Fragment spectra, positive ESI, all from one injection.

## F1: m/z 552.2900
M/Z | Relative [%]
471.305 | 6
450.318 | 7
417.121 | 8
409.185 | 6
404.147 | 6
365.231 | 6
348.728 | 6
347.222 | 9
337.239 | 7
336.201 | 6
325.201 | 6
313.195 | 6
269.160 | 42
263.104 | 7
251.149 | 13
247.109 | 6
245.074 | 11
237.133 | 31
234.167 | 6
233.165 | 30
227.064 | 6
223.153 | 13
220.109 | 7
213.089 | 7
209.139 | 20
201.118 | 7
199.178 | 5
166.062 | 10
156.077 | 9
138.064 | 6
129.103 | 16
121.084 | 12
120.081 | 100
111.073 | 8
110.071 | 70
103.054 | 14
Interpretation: Fragments with one fitting formula: 129.103 C6H13N2O+, 120.081 C8H10N+, 103.054 C8H7+. Often a marker: 120.081 (phenylalanine immonium); isomers are possible. No formula scored well. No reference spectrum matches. It comes off at 274 s.

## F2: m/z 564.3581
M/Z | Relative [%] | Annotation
564.357 | 4 | C24H54NO13+ precursor
548.330 | 6 | C23H50NO13+ (CH4 lost)
547.330 | 19 | C24H51O13+ (NH3 lost)
528.798 | 5 | 
528.272 | 4 | 
475.568 | 4 | 
417.243 | 4 | 
371.224 | 6 | C16H35O9+ (*OCCOCCOCCOCCOCCOCCOCCOCCO)
325.192 | 4 | 
309.190 | 6 | C14H29O7+ (*CCOCCOCCOCCOCCOCCOCCO)
258.140 | 4 | 
253.093 | 5 | C9H17O8+
221.139 | 8 | C10H21O5+ (*CCOCCOCCOCCOCCO)
219.138 | 5 | C14H19O2+
211.137 | 4 | 
178.110 | 8 | 
177.112 | 40 | C8H17O4+ (*CCOCCOCCOCCO)
175.096 | 7 | C8H15O4+
171.073 | 4 | 
166.084 | 5 | 
159.093 | 9 | 
136.075 | 11 | 
134.089 | 8 | 
133.085 | 100 | C6H13O3+ (*CCOCCOCCO)
131.070 | 8 | C6H11O3+
129.101 | 11 | 
120.081 | 7 | 
117.094 | 5 | 
89.060 | 5 | C4H9O2+ (*CCOCCO)
Interpretation: Likely dodecaethylene glycol, OCCOCCOCCOCCOCCOCCOCCOCCOCCOCCOCCOCCO (C24H50O13, [M+NH4]+). Likely class: Organooxygen compounds. (p = 0.78). It comes off at 226 s.
Ranked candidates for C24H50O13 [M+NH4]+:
- dodecaethylene glycol, OCCOCCOCCOCCOCCOCCOCCOCCOCCOCCOCCOCCO (78%)
- COC(COCCOCCOCCOCCOCCOCCOCCOCCOCCOCCO)OC (4%)
- none of these (18%)

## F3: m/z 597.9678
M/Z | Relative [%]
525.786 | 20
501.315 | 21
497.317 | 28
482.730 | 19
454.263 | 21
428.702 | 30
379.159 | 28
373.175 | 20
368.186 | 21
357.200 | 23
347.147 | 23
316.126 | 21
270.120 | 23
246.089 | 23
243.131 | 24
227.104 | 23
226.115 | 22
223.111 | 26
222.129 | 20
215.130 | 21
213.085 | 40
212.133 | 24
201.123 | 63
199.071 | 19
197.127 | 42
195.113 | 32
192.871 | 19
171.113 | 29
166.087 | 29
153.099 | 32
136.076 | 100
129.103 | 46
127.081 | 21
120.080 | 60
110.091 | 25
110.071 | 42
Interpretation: Fragments with one fitting formula: 129.103 C6H13N2O+, 120.080 C8H10N+. Often a marker: 120.080 (phenylalanine immonium); isomers are possible. No formula scored well. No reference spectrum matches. It comes off at 257 s.

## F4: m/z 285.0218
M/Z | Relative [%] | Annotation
157.014 | 5 | 
156.012 | 71 | C6H6NO2S+
132.014 | 4 | 
130.017 | 12 | C4H5ClN3+
109.047 | 5 | 
108.045 | 100 | C6H6NO+
92.049 | 17 | C6H6N+
Interpretation: Likely Sulfachloropyridazine, Nc1ccc(S(=O)(=O)Nc2ccc(Cl)nn2)cc1 or a close isomer (C10H9ClN4O2S, [M+H]+). Likely class: Benzene and substituted derivatives. (p = 0.87). It comes off at 215 s.
Ranked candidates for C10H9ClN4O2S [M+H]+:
- Sulfachloropyridazine, Nc1ccc(S(=O)(=O)Nc2ccc(Cl)nn2)cc1 (40%)
- Sulfaclozine, Nc1ccc(S(=O)(=O)Nc2cncc(Cl)n2)cc1 (6%)
- none of these (54%)

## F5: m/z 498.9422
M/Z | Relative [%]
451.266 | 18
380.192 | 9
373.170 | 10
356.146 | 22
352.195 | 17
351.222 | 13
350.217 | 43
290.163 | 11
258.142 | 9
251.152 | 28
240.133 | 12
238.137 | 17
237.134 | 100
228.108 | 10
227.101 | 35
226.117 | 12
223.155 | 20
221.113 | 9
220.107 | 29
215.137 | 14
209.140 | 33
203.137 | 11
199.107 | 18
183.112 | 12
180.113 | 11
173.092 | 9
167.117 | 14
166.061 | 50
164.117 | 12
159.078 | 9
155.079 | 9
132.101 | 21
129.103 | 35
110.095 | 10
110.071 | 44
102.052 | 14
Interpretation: No formula scored well. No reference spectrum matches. It comes off at 229 s.

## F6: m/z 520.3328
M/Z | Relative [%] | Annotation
520.328 | 4 | C22H50NO12+ precursor
504.305 | 7 | 
503.305 | 29 | C22H47O12+ (NH3 lost)
459.283 | 6 | 
415.250 | 5 | C18H39O10+ (*OCCOCCOCCOCCOCCOCCOCCOCCOCCO)
371.228 | 5 | C16H35O9+ (*OCCOCCOCCOCCOCCOCCOCCOCCO)
358.985 | 4 | 
309.192 | 7 | 
265.165 | 8 | C12H25O6+ (*CCOCCOCCOCCOCCOCCO)
239.152 | 6 | 
221.136 | 18 | C10H21O5+ (*CCOCCOCCOCCOCCO)
219.119 | 6 | 
211.143 | 6 | 
209.108 | 6 | 
178.116 | 9 | 
177.112 | 63 | C8H17O4+ (*CCOCCOCCOCCO)
175.098 | 13 | 
134.089 | 9 | 
133.086 | 100 | C6H13O3+ (*CCOCCOCCO)
131.072 | 7 | 
129.101 | 10 | 
110.070 | 5 | 
89.060 | 4 | C4H9O2+ (*CCOCCO)
Interpretation: Likely undecaethylene glycol, OCCOCCOCCOCCOCCOCCOCCOCCOCCOCCOCCO (C22H46O12, [M+NH4]+). A better scan would help confirm this. (p = 0.73). It comes off at 216 s.
Ranked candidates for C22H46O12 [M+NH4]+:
- undecaethylene glycol, OCCOCCOCCOCCOCCOCCOCCOCCOCCOCCOCCO (73%)
- none of these (27%)

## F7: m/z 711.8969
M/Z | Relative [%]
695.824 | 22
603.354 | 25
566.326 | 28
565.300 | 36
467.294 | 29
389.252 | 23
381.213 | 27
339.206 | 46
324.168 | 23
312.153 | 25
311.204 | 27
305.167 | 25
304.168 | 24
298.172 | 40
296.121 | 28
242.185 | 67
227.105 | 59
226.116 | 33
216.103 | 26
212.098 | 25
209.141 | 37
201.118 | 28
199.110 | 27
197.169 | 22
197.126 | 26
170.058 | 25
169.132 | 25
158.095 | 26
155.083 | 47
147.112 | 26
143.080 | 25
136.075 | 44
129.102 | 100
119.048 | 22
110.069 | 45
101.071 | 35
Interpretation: Fragments with one fitting formula: 147.112 C6H15N2O2+, 101.071 C4H9N2O+. No formula scored well. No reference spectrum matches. It comes off at 265 s.

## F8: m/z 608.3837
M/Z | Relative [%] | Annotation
608.385 | 10 | C26H58NO14+ precursor
593.367 | 6 | 
592.362 | 7 | 
591.361 | 21 | C26H55O14+ (NH3 lost)
549.339 | 5 | 
547.326 | 6 | 
513.314 | 6 | 
454.203 | 5 | 
431.245 | 6 | C18H39O11+
415.255 | 7 | C18H39O10+
382.200 | 6 | 
321.157 | 5 | 
319.670 | 5 | 
309.192 | 7 | C14H29O7+
283.177 | 8 | 
265.165 | 17 | C12H25O6+
244.127 | 7 | 
237.123 | 8 | 
223.149 | 9 | 
221.138 | 14 | C10H21O5+
219.124 | 6 | C10H19O5+
197.131 | 7 | C15H17+
189.084 | 6 | 
186.085 | 6 | 
178.114 | 10 | 
177.111 | 84 | C8H17O4+
175.096 | 12 | C8H15O4+
159.094 | 7 | 
151.936 | 5 | 
136.074 | 8 | 
134.088 | 5 | 
133.085 | 100 | C6H13O3+
131.070 | 6 | C6H11O3+
129.101 | 26 | 
120.084 | 7 | 
110.072 | 6 | 
Interpretation: [M+NH4]+ of C26H54O14; best candidate, uncertain: HO-PEG13-OH, OCCOCCOCCOCCOCCOCCOCCOCCOCCOCCOCCOCCOCCO. Likely class: Organooxygen compounds. (p = 0.69). It comes off at 236 s.
Ranked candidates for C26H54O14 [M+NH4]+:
- HO-PEG13-OH, OCCOCCOCCOCCOCCOCCOCCOCCOCCOCCOCCOCCOCCO (69%)
- none of these (31%)

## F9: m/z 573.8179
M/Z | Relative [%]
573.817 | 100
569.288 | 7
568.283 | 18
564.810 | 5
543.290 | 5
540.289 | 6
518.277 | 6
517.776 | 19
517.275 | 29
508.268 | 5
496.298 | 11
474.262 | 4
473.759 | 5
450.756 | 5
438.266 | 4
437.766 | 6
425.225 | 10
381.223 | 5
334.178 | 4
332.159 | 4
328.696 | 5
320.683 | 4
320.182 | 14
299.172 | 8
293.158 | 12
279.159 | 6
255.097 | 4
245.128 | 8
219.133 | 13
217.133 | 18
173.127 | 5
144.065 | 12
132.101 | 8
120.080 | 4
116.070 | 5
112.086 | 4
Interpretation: Fragments with one fitting formula: 144.065 C6H10NO3+, 120.080 C8H10N+, 116.070 C5H10NO2+. No formula scored well. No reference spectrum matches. It comes off at 266 s.

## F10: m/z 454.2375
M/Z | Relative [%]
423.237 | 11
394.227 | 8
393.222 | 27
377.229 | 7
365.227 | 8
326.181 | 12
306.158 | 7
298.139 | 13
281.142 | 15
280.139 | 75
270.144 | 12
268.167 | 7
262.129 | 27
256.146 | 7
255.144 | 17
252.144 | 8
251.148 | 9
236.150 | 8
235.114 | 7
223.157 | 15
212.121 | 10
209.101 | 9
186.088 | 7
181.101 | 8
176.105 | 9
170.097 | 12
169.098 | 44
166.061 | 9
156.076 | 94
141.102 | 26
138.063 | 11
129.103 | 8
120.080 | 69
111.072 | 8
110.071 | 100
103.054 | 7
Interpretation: Fragments with one fitting formula: 103.054 C8H7+. Candidate ion formulas, none certain: C18H36N3O10+ (93% of fragment height). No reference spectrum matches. It comes off at 231 s.

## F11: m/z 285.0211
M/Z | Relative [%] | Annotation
157.013 | 5 | 
156.011 | 79 | C6H6NO2S+ (*S(=O)(=O)c1ccc(N)cc1)
130.016 | 14 | C4H5ClN3+ (*Nc1ccc(Cl)nn1)
109.047 | 7 | 
108.044 | 100 | C6H6NO+
92.049 | 15 | C6H6N+ (*c1ccc(N)cc1)
Interpretation: Likely Sulfachloropyridazine, Nc1ccc(S(=O)(=O)Nc2ccc(Cl)nn2)cc1 (C10H9ClN4O2S, [M+H]+). Likely class: Benzene and substituted derivatives. (p = 0.78). It comes off at 213 s.
Ranked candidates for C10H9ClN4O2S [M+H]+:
- Sulfachloropyridazine, Nc1ccc(S(=O)(=O)Nc2ccc(Cl)nn2)cc1 (78%)
- Sulfaclozine, Nc1ccc(S(=O)(=O)Nc2cncc(Cl)n2)cc1 (4%)
- none of these (18%)

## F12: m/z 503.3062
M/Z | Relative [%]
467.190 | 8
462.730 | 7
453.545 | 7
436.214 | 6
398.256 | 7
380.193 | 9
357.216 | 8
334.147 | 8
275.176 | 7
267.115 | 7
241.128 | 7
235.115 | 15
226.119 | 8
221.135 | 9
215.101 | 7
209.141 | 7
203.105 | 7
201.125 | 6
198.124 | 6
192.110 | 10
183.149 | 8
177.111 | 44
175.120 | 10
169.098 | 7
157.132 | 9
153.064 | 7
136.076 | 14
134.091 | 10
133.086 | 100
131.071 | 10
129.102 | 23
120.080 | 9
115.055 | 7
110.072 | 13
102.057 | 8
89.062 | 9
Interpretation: Fragments with one fitting formula: 115.055 C9H7+. No formula scored well. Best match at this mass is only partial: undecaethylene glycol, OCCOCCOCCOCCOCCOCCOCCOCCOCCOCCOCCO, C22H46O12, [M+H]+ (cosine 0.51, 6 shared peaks). It comes off at 217 s.

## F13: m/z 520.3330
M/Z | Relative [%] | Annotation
520.331 | 4 | C22H50NO12+ precursor
504.310 | 5 | 
503.306 | 27 | C22H47O12+ (NH3 lost)
397.239 | 4 | 
377.004 | 5 | 
327.195 | 5 | 
309.192 | 4 | 
283.176 | 5 | 
265.163 | 5 | C12H25O6+ (*CCOCCOCCOCCOCCOCCO)
221.137 | 8 | C10H21O5+ (*CCOCCOCCOCCOCCO)
178.115 | 6 | 
177.112 | 68 | C8H17O4+ (*CCOCCOCCOCCO)
175.097 | 7 | C8H15O4+
159.112 | 4 | 
136.078 | 4 | 
134.090 | 10 | 
133.086 | 100 | C6H13O3+ (*CCOCCOCCO)
131.071 | 6 | C6H11O3+
89.059 | 5 | C4H9O2+ (*CCOCCO)
Interpretation: Likely undecaethylene glycol, OCCOCCOCCOCCOCCOCCOCCOCCOCCOCCOCCO (C22H46O12, [M+NH4]+). Likely class: Organooxygen compounds. (p = 0.88). It comes off at 217 s.
Ranked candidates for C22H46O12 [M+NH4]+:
- undecaethylene glycol, OCCOCCOCCOCCOCCOCCOCCOCCOCCOCCOCCO (88%)
- none of these (12%)

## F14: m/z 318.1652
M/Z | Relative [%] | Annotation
316.161 | 11 | 
315.656 | 9 | 
303.136 | 11 | 
301.151 | 13 | 
277.100 | 22 | 
275.115 | 10 | 
251.081 | 18 | 
237.994 | 10 | 
233.071 | 11 | 
215.130 | 10 | 
212.108 | 10 | 
211.047 | 21 | 
209.830 | 9 | 
208.006 | 9 | 
202.960 | 9 | 
196.884 | 11 | 
189.043 | 14 | 
185.076 | 12 | C4H13N2O6+
179.060 | 9 | 
170.059 | 29 | C11H8NO+
160.092 | 14 | 
159.091 | 100 | C10H11N2+
158.090 | 9 | 
157.065 | 9 | C11H9O+
150.057 | 10 | 
150.006 | 10 | 
144.080 | 32 | C10H10N+
143.069 | 10 | C7H11O3+
143.046 | 10 | C5H7N2O3+
142.058 | 9 | 
133.081 | 10 | 
132.081 | 39 | C9H10N+
130.064 | 17 | C9H8N+
117.062 | 10 | 
115.089 | 11 | 
59.989 | 10 | 
Interpretation: Tentative composition C13H24N3O6+. This spectrum alone may not be enough to confirm it. (p = 0.54). It comes off at 236 s.

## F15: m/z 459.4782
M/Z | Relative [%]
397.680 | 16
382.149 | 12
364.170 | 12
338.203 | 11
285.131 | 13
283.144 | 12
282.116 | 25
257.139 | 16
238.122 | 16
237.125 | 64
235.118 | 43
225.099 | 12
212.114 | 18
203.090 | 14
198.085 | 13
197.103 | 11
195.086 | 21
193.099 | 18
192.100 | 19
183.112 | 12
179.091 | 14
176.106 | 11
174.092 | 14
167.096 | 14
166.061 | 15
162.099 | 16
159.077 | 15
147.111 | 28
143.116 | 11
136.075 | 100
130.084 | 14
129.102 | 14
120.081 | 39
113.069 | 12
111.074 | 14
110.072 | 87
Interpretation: Fragments with one fitting formula: 147.111 C6H15N2O2+, 120.081 C8H10N+. Often a marker: 120.081 (phenylalanine immonium); isomers are possible. No formula scored well. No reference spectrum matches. It comes off at 249 s.

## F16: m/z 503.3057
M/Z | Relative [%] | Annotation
427.678 | 4 | 
313.185 | 6 | C13H29O8+
294.021 | 4 | 
229.141 | 4 | C12H21O4+
228.080 | 4 | 
227.098 | 5 | 
226.120 | 5 | 
225.169 | 5 | 
199.110 | 6 | C14H15O+
197.129 | 5 | 
195.117 | 5 | C15H15+
187.107 | 7 | 
185.164 | 10 | 
182.131 | 4 | 
177.111 | 32 | C8H17O4+ (*CCOCCOCCOCCO)
175.101 | 7 | 
160.085 | 4 | 
154.974 | 4 | 
134.087 | 6 | 
133.085 | 100 | C6H13O3+ (*CCOCCOCCO)
131.067 | 9 | 
129.101 | 8 | 
Interpretation: Likely undecaethylene glycol, OCCOCCOCCOCCOCCOCCOCCOCCOCCOCCOCCO (C22H46O12, [M+H]+). Likely class: Organooxygen compounds. A better scan would help confirm this. (p = 0.78). It comes off at 220 s.
Ranked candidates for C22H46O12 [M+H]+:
- undecaethylene glycol, OCCOCCOCCOCCOCCOCCOCCOCCOCCOCCOCCO (78%)
- none of these (22%)

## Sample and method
Source: Homo sapiens
MS platform: maXis
Run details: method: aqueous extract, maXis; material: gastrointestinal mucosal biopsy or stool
Data set: Human dataset
